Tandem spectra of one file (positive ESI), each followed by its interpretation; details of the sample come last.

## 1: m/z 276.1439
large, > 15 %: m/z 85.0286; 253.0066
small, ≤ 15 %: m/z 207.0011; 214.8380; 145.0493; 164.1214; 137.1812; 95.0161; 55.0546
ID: By mass alone: 145.0493 C6H9O4+, 85.0286 C4H5O2+. Observed at 8.4 min.

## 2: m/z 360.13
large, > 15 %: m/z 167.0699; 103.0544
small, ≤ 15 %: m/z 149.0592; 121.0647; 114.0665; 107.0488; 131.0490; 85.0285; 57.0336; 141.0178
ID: By mass alone: 121.0647 C8H9O+, 114.0665 C4H8N3O+, 107.0488 C7H7O+, 103.0544 C8H7+, 85.0285 C4H5O2+. Observed at 9.0 min.

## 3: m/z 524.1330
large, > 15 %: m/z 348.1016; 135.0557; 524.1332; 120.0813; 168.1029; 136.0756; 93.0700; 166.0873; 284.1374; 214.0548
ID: By mass alone: 136.0756 C8H10NO+, 93.0700 C7H9+. Observed at 9.4 min.

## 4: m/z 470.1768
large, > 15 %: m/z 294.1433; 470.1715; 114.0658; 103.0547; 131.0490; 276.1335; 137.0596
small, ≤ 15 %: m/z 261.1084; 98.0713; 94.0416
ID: By mass alone: 114.0658 C4H8N3O+, 103.0547 C8H7+, 98.0713 C4H8N3+. Observed at 9.4 min.

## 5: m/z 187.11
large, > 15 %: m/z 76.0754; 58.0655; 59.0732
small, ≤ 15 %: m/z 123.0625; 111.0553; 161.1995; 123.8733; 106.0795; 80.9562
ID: By mass alone: 58.0655 C3H8N+. Observed at 9.7 min.

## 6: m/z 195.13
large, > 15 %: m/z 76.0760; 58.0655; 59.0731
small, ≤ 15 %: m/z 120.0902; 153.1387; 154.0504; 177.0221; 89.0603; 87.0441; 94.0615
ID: No confident match or formula. Observed at 9.9 min.

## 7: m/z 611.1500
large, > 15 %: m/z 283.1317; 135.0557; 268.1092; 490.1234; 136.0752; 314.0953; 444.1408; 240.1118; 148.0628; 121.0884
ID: By mass alone: 136.0752 C8H10NO+. Observed at 10.8 min.

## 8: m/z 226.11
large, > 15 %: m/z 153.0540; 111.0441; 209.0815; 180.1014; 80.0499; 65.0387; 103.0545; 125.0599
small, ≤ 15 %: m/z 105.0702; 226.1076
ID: By mass alone: 105.0702 C8H9+, 103.0545 C8H7+, 80.0499 C5H6N+, 65.0387 C5H5+. Observed at 11.0 min.

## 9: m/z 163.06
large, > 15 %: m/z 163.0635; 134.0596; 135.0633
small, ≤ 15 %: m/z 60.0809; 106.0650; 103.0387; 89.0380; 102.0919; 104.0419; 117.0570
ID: By mass alone: 103.0387 C4H7O3+. Observed at 11.4 min.

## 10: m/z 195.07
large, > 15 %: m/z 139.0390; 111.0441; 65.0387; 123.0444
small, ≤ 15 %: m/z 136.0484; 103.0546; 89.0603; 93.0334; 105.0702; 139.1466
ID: By mass alone: 105.0702 C8H9+, 103.0546 C8H7+, 65.0387 C5H5+. Observed at 12.4 min.

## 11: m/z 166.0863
large, > 15 %: m/z 166.0852; 103.0547; 131.0491; 124.0868
small, ≤ 15 %: m/z 149.0591; 102.0217; 121.0647; 56.0497; 53.0389; 120.0802
ID: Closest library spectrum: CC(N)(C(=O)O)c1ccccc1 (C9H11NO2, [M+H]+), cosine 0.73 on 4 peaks; too weak to name it. By mass alone: 124.0868 C6H10N3+, 121.0647 C8H9O+, 103.0547 C8H7+, 56.0497 C3H6N+, 53.0389 C4H5+. Observed at 12.4 min.

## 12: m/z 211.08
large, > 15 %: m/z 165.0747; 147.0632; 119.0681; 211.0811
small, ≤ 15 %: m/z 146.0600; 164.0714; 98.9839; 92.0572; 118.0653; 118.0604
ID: Unassigned. Observed at 12.4 min.

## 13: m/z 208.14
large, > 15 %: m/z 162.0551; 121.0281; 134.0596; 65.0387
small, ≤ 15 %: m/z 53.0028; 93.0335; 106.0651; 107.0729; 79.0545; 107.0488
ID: Unknown. Observed at 12.4 min.

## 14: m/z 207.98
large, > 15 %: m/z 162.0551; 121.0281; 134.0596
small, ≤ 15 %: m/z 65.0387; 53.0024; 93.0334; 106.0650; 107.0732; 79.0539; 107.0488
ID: No annotation. Observed at 12.4 min.

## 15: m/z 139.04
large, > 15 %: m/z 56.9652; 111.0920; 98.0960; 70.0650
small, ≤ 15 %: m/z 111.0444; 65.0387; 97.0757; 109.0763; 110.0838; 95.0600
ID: By mass alone: 111.0444 C6H7O2+, 65.0387 C5H5+. Observed at 12.4 min.

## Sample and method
Organism or sample type: Homo sapiens
Acquired on: Q Exactive
Preparation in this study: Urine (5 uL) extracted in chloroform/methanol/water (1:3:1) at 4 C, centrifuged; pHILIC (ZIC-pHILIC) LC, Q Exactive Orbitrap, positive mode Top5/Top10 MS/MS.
Run details: material: urine; method: pHILIC, Q Exactive, positive mode MS/MS; smoking: NonSmoker; extract: chloroform/methanol/water (1:3:1); clinical group: resistant hypertension patients
Data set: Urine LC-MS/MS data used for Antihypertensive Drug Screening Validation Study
